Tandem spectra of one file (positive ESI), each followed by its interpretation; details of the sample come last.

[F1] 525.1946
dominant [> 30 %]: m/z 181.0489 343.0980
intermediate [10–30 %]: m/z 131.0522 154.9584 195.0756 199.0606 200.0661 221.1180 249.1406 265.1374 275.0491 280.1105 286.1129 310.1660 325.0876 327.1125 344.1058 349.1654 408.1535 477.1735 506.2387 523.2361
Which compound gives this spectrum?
Losses from the precursor: C6H8O6 to 349.1654. Best ion formula, uncertain: C25H33O12+. A better scan would help confirm this. Retention 190 s.

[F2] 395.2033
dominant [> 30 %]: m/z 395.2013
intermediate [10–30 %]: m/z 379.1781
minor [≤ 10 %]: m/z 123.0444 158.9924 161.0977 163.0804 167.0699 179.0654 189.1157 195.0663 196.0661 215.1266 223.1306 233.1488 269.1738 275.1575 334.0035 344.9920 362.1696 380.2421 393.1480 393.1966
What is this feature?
Losses from the precursor: C6H10O5 to 233.1488. Composition C19H32NaO7+; not identified further. Another ion of the same compound would help confirm this. Retention 187 s.

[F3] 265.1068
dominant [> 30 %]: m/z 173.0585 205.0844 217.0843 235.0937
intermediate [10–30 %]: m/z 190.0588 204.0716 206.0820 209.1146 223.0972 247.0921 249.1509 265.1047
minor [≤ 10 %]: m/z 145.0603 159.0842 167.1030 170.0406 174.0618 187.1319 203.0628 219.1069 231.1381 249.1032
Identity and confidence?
Losses from the precursor: C2H2O to 223.0972, C2H4O2 to 205.0844. Ion C14H17O5+, likely [M+H]+ of C14H16O5; structure open. A better scan would help confirm this. Retention 184 s.
Chance of each structure for C14H16O5 [M+H]+: COC1=CC(=O)C2CC=CC(CC(=O)O)C2(C)C1=O, p=0.16 | COC(=O)C1CC(=O)c2c(OC)ccc(OC)c2C1, p=0.04 | COc1ccc(OC)c2c1CC(CC(=O)O)CC2=O, p=0.03 | none of these, p=0.77

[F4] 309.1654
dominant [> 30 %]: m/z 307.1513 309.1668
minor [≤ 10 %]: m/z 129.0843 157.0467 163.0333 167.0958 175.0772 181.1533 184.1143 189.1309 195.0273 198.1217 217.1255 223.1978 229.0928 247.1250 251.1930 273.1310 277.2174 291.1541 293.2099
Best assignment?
Best ion formula, uncertain: C15H26NaO5+. A better scan would help confirm this. Retention 186 s.

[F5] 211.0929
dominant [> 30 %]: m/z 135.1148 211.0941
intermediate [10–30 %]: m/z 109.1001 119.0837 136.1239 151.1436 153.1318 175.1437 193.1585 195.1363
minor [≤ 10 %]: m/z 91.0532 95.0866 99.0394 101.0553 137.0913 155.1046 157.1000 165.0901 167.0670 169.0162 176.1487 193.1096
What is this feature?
Best ion formula, uncertain: C9H16NaO4+. A better scan would help confirm this. Retention 186 s.

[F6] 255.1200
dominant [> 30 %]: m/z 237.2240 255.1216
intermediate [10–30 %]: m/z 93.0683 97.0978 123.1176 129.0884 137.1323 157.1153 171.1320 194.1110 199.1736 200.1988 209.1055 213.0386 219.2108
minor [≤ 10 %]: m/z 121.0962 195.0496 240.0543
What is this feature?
Losses from the precursor: C6H10O5 to 93.0683. Composition C11H20NaO5+; not identified further. Another ion of the same compound would help confirm this. Some main peaks are unassigned, so the spectrum may be mixed. Retention 193 s.

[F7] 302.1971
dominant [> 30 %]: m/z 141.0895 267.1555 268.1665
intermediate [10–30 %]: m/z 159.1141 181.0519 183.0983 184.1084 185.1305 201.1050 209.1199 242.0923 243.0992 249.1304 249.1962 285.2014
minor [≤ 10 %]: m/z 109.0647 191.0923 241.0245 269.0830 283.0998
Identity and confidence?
Best ion formula, uncertain: C15H28NO5+. A better scan would help confirm this. Some main peaks are unassigned, so the spectrum may be mixed. Retention 189 s.

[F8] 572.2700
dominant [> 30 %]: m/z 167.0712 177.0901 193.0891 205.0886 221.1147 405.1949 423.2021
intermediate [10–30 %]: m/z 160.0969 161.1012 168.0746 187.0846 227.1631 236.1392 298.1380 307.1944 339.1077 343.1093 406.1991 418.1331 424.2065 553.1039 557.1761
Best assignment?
Assigned ions: 423.2021 C22H31O8+, 405.1949 C15H33O12+. Best ion formula, uncertain: C27H42NO12+. Retention 182 s.

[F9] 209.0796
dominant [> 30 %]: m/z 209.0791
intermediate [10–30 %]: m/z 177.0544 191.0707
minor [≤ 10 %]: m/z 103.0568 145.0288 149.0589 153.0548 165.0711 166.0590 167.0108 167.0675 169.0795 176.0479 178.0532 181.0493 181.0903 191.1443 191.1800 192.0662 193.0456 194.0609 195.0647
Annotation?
Losses from the precursor: CH4O to 177.0544, C2H4O2 to 149.0589. Ion C11H13O4+, likely [M+H]+ of C11H12O4; structure open. A better scan would help confirm this. Retention 183 s.
Chance of each structure for C11H12O4 [M+H]+: Methyl ferulate, COC(=O)C=Cc1ccc(O)c(OC)c1, p=0.21 | none of these, p=0.79

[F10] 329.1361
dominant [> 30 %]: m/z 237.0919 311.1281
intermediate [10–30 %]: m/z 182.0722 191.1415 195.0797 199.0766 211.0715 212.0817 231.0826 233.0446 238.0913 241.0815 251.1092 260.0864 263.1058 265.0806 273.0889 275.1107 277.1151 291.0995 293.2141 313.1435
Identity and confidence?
Best ion formula, uncertain: C19H21O5+. A better scan would help confirm this. Retention 183 s.

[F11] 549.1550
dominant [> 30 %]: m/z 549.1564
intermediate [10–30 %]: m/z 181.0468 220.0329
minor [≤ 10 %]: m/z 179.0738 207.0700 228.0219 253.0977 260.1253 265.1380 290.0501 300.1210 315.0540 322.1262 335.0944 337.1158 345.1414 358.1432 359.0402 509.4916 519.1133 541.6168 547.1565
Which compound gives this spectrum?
Best ion formula, uncertain: C24H30NaO13+. A better scan would help confirm this. Retention 192 s.

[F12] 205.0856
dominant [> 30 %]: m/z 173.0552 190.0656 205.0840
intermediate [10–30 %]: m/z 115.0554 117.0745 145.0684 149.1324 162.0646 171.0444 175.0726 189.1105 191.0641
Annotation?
Composition C12H13O3+; not identified further. A better scan would help confirm this. Some main peaks are unassigned, so the spectrum may be mixed. Retention 184 s.

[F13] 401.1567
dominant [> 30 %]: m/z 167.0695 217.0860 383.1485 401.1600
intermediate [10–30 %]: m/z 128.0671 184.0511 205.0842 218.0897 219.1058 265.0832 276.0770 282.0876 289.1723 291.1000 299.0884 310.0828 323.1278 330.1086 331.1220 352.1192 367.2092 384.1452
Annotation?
Losses from the precursor: H2O to 383.1485. Best ion formula, uncertain: C22H25O7+. Retention 183 s.

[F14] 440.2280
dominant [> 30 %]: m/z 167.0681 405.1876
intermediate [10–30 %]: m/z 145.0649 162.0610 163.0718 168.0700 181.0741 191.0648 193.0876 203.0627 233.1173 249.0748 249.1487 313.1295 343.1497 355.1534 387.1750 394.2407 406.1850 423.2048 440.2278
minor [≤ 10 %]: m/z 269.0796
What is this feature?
Assigned ions: 406.1850 C21H28NO7+, 405.1876 C22H29O7+, 249.0748 C13H13O5+. Best ion formula, uncertain: C22H34NO8+. Retention 187 s.

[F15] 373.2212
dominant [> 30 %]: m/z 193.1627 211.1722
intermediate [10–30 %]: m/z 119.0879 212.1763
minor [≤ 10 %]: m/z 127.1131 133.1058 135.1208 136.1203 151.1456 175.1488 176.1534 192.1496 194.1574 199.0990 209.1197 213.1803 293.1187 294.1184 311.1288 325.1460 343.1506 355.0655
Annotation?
Composition C19H33O7+; not identified further. A better scan would help confirm this. Some main peaks are unassigned, so the spectrum may be mixed. Retention 185 s.

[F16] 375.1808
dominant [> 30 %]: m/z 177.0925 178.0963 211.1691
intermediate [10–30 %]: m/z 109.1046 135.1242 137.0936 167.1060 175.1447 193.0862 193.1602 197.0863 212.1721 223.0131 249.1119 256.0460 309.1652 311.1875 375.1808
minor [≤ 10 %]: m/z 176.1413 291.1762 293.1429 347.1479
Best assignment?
Best ion formula, uncertain: C21H27O6+. A better scan would help confirm this. Retention 184 s.

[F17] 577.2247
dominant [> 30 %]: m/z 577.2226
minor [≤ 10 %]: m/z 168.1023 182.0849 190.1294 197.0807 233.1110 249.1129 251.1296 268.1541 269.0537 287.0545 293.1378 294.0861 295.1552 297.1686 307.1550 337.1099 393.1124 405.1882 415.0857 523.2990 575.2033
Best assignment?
Best ion formula, uncertain: C27H38NaO12+. A better scan would help confirm this. Retention 181 s.
Chance of each structure for C27H38O12 [M+Na]+: Ssioriside, COc1cc(CC(CO)C(COC2OCC(O)C(O)C2O)Cc2cc(OC)c(O)c(OC)c2)cc(OC)c1O, p=0.27 | none of these, p=0.73

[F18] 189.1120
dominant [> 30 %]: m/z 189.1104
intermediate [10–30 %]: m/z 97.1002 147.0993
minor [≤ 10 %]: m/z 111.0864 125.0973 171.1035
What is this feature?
Losses from the precursor: CH2O2 + H2O to 125.0973. Ion C9H17O4+, likely [M+H]+ of C9H16O4; structure open. Retention 187 s.

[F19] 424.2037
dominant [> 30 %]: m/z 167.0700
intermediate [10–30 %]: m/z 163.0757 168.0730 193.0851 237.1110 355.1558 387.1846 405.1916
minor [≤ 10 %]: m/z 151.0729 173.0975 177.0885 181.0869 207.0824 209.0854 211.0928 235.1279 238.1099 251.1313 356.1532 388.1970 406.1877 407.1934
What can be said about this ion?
Best ion formula, uncertain: C22H31O8+. What was isolated is the M+1 isotope of that ion. Retention 186 s.

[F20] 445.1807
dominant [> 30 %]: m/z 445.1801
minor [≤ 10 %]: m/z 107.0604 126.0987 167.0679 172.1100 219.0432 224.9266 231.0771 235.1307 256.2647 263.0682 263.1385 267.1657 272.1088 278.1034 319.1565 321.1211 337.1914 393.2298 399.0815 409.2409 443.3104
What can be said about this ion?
Best ion formula, uncertain: C22H30NaO8+. A better scan would help confirm this. Retention 186 s.

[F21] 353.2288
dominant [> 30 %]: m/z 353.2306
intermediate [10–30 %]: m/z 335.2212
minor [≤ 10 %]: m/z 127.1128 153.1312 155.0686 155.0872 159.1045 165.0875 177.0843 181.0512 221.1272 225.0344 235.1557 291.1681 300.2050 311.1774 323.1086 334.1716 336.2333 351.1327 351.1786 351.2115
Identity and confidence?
Best ion formula, uncertain: C20H33O5+. A better scan would help confirm this. Retention 194 s.

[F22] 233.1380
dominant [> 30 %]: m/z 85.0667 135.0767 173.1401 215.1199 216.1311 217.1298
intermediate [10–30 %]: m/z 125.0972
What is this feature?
Composition C11H21O5+; not identified further. A better scan would help confirm this. Retention 193 s.

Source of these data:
Mass spectrometer: maXis
Run type: blank
Project: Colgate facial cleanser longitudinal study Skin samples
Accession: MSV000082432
